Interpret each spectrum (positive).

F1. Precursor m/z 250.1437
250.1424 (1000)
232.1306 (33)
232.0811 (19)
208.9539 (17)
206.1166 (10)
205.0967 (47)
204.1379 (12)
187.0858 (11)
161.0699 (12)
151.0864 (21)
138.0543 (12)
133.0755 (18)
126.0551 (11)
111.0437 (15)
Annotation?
Precursor loses CH2O2 to 204.1379. By mass alone: 126.0551 C6H8NO2+. tR 1.0 min.

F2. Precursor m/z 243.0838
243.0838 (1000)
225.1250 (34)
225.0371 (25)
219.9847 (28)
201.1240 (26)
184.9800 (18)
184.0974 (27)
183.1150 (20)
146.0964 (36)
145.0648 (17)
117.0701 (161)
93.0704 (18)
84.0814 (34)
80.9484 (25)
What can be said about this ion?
By mass alone: 145.0648 C10H9O+, 117.0701 C9H9+, 93.0704 C7H9+. tR 1.0 min.

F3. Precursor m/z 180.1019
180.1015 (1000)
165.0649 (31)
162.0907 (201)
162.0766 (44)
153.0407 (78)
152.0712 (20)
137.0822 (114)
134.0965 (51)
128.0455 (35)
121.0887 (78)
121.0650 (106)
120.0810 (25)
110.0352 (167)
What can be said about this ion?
Likely formula C10H13NO2 ([M+H]+, ion C10H14NO2+). tR 1.0 min.

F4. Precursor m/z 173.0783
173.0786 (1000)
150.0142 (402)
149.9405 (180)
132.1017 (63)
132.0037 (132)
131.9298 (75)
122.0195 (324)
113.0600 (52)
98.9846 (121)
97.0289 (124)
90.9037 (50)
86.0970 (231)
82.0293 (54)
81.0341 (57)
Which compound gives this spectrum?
By mass alone: 97.0289 C5H5O2+. tR 1.0 min.

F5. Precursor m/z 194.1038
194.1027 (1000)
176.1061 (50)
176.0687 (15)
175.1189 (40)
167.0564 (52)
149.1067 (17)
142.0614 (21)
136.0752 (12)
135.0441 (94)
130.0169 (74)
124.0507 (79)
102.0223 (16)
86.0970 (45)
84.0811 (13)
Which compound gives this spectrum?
Best ion formula, uncertain: C8H12N5O+. tR 1.0 min.

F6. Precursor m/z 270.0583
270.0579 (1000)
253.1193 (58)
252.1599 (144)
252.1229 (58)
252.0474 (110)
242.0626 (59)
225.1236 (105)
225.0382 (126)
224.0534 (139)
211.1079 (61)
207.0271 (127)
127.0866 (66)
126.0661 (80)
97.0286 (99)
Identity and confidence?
Precursor loses H2O to 252.0474, CH3NO to 225.0382, CH2O2 to 224.0534. By mass alone: 97.0286 C5H5O2+. tR 1.1 min.

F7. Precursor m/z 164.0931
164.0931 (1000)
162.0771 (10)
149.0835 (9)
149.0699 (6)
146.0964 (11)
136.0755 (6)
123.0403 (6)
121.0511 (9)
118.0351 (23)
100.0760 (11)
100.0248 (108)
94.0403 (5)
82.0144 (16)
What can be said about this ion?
Ion formula C7H10N5+; adduct and structure open. tR 1.1 min.

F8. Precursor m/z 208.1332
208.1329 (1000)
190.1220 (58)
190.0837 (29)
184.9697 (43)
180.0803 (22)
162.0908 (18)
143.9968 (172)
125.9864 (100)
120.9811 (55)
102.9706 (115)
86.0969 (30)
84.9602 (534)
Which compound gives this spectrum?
Best ion formula, uncertain: C12H18NO2+. This spectrum alone may not be enough to confirm it. tR 1.1 min.

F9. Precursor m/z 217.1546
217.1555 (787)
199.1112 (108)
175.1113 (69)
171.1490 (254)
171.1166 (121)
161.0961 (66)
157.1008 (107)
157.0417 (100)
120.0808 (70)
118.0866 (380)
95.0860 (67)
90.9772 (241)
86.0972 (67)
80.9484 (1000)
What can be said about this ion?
Likely formula C10H20N2O3 ([M+H]+, ion C10H21N2O3+). tR 1.2 min.

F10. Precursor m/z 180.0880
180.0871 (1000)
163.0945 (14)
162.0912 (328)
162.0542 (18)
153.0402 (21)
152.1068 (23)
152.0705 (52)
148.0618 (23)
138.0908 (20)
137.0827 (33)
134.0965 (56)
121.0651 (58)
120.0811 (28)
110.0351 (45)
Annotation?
Likely formula C7H9N5O ([M+H]+, ion C7H10N5O+). tR 1.2 min.

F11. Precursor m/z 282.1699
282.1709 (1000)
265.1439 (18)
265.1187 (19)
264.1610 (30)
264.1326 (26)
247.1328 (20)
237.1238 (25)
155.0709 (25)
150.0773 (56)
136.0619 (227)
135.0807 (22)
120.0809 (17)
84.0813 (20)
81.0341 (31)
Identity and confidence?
Ion formula C15H24NO4+; adduct and structure open. This scan alone may not settle the call. tR 1.2 min.

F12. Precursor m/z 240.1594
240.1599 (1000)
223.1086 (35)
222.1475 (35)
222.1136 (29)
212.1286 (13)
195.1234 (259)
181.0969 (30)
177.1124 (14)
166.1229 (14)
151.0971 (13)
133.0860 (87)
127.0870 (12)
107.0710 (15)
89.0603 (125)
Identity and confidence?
Best ion formula, uncertain: C13H22NO3+. This scan alone may not settle the call. tR 1.3 min.

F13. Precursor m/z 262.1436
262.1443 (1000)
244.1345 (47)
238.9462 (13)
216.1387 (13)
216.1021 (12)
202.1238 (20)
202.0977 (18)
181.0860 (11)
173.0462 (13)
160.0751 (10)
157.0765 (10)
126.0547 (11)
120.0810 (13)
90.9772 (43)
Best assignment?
Best ion formula, uncertain: C15H20NO3+. tR 1.3 min.
Peak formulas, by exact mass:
  262.1443: C15H20NO3+ (precursor)
  244.1345: C15H18NO2+
  216.1387: C14H18NO+
  216.1021: C13H14NO2+
  202.1238: C13H16NO+
  181.0860: C10H13O3+
  160.0751: C10H10NO+
  126.0547: C6H8NO2+
  120.0810: C8H10N+

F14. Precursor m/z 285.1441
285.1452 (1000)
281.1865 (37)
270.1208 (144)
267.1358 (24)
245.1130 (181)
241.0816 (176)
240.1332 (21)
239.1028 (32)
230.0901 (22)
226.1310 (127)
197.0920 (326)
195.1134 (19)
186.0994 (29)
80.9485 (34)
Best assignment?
Likely formula C13H20N2O5 ([M+H]+, ion C13H21N2O5+). Class: Carboxylic acids and derivatives. tR 1.4 min.
Candidates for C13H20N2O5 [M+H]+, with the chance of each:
  Palythene, CC=CNC1=C(OC)C(=NCC(=O)O)CC(O)(CO)C1: 0.48
  other: 0.52
Peak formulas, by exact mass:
  285.1452: C13H21N2O5+ (precursor)
  270.1208: C12H18N2O5+•
  245.1130: C10H17N2O5+
  241.0816: C10H13N2O5+
  239.1028: C11H15N2O4+
  226.1310: C11H18N2O3+•
  197.0920: C9H13N2O3+
  195.1134: C10H15N2O2+

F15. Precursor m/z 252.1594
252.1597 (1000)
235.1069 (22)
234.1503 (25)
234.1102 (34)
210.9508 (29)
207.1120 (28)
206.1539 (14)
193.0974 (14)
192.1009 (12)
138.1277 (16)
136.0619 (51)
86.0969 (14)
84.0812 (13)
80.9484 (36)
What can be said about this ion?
Best ion formula, uncertain: C14H22NO3+. This scan alone may not settle the call. tR 1.4 min.

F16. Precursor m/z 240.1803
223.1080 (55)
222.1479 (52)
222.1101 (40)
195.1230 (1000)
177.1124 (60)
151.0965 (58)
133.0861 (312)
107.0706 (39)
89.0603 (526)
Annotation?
[M+NH4]+ of C10H22O5, probably 3,6,9,12-Tetraoxatetradecan-1-ol, CCOCCOCCOCCOCCO. Class: Organooxygen compounds. tR 1.4 min.
Candidates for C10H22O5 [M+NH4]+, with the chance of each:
  3,6,9,12-Tetraoxatetradecan-1-ol, CCOCCOCCOCCOCCO: 0.72
  other: 0.28
Peak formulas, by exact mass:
  195.1230: C8H19O5+
  177.1124: C8H17O4+
  151.0965: C6H15O4+
  89.0603: C4H9O2+

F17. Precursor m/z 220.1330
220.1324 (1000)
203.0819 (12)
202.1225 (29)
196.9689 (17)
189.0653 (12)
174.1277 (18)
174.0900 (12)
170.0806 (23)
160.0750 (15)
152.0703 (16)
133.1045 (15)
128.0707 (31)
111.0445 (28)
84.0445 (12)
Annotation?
Likely formula C13H17NO2 ([M+H]+, ion C13H18NO2+). tR 1.5 min.
Peak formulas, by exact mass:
  220.1324: C13H18NO2+ (precursor)
  202.1225: C13H16NO+
  174.1277: C12H16N+
  152.0703: C8H10NO2+
  128.0707: C6H10NO2+
  111.0445: C6H7O2+
  84.0445: C4H6NO+

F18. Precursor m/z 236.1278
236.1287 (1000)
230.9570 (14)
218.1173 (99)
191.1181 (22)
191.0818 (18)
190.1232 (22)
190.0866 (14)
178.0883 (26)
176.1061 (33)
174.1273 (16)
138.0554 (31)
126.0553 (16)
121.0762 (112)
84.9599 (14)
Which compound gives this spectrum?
Best ion formula, uncertain: C13H18NO3+. tR 1.6 min.

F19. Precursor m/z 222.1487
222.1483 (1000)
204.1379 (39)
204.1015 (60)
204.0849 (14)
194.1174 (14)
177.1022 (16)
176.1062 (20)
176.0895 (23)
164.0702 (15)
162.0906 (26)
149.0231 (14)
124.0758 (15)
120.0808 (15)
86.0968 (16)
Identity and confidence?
Best ion formula, uncertain: C13H20NO2+. tR 1.6 min.

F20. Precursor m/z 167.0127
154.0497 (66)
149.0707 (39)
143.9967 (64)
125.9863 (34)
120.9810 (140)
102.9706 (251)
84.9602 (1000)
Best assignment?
Likely inorganic or metal-containing ion. tR 1.7 min.

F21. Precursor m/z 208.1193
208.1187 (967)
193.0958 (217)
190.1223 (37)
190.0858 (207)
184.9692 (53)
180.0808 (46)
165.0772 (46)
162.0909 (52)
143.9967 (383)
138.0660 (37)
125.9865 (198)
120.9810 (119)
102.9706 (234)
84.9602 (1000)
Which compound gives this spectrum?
Best ion formula, uncertain: C9H14N5O+. This spectrum alone may not be enough to confirm it. tR 1.7 min.

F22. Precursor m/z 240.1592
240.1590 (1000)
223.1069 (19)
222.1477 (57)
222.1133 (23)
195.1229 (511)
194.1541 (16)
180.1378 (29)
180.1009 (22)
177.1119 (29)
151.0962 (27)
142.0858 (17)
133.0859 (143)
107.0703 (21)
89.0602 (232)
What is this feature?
Best ion formula, uncertain: C13H22NO3+. This ion alone may not settle the call. tR 1.8 min.

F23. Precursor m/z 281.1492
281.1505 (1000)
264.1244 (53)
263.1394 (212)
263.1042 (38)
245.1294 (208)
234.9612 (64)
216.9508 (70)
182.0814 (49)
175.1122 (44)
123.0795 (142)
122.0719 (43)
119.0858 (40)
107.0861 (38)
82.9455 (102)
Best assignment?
Ion formula C14H21N2O4+; adduct and structure open. This scan alone may not settle the call. tR 1.8 min.
Peak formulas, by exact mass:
  281.1505: C14H21N2O4+ (precursor)
  264.1244: C14H18NO4+
  263.1394: C14H19N2O3+
  245.1294: C14H17N2O2+
  182.0814: C9H12NO3+
  175.1122: C12H15O+
  122.0719: C8H10O+•
  119.0858: C9H11+
  107.0861: C8H11+

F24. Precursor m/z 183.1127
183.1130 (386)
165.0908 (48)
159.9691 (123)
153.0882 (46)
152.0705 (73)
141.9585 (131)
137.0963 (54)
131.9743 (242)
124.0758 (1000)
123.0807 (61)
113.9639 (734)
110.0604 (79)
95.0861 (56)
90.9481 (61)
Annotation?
Best ion formula, uncertain: C9H15N2O2+. tR 1.8 min.

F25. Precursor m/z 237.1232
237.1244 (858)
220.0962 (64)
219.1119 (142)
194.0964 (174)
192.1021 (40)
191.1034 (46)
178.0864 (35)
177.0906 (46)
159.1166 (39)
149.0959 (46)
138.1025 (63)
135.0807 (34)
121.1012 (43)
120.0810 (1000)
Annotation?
Likely formula C12H16N2O3 ([M+H]+, ion C12H17N2O3+). tR 1.9 min.
Peak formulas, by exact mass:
  237.1244: C12H17N2O3+ (precursor)
  177.0906: C11H13O2+
  149.0959: C10H13O+
  121.1012: C9H13+
  120.0810: C8H10N+

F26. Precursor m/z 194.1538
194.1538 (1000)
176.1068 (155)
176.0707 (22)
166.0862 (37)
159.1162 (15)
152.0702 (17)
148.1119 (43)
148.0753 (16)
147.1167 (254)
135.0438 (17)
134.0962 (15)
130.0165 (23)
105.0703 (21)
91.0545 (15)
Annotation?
Likely formula C12H19NO ([M+H]+, ion C12H20NO+). tR 2.0 min.
Peak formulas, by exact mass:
  194.1538: C12H20NO+ (precursor)
  159.1162: C12H15+
  148.1119: C10H14N+
  147.1167: C11H15+
  134.0962: C9H12N+
  105.0703: C8H9+
  91.0545: C7H7+

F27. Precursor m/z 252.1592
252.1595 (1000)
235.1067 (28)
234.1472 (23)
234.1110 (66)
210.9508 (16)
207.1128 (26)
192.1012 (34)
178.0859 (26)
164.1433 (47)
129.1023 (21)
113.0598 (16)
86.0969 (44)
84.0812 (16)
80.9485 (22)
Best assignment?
Best ion formula, uncertain: C14H22NO3+. tR 2.0 min.

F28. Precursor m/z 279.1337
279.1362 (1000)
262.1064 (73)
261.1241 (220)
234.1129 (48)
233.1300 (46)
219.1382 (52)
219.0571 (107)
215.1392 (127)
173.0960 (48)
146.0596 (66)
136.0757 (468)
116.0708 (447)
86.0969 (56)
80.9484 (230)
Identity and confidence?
Tentatively tyrosyl-proline, NC(Cc1ccc(O)cc1)C(=O)N1CCCC1C(=O)O or a related isomer (C14H18N2O4, [M+H]+). Class: Carboxylic acids and derivatives. tR 2.1 min.
Candidates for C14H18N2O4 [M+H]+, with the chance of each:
  tyrosyl-proline, NC(Cc1ccc(O)cc1)C(=O)N1CCCC1C(=O)O: 0.22
  other: 0.78
Peak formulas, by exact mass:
  279.1362: C14H19N2O4+ (precursor)
  261.1241: C14H17N2O3+
  234.1129: C13H16NO3+
  173.0960: C12H13O+
  146.0596: C9H8NO+
  136.0757: C8H10NO+
  116.0708: C5H10NO2+
  86.0969: C5H12N+

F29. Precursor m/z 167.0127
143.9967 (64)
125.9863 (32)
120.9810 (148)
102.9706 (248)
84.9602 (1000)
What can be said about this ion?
Likely inorganic or metal-containing ion. tR 2.1 min.

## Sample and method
Source given for the study: environmental samples
Instrument: Q Exactive
Preparation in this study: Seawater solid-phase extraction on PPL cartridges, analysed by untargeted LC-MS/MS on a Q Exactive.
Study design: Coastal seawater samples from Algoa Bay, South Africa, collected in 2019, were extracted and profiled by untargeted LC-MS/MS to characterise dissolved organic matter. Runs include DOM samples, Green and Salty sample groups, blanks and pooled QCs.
Extract: PPL solid-phase extraction
Material: coastal sea water DOM
Study: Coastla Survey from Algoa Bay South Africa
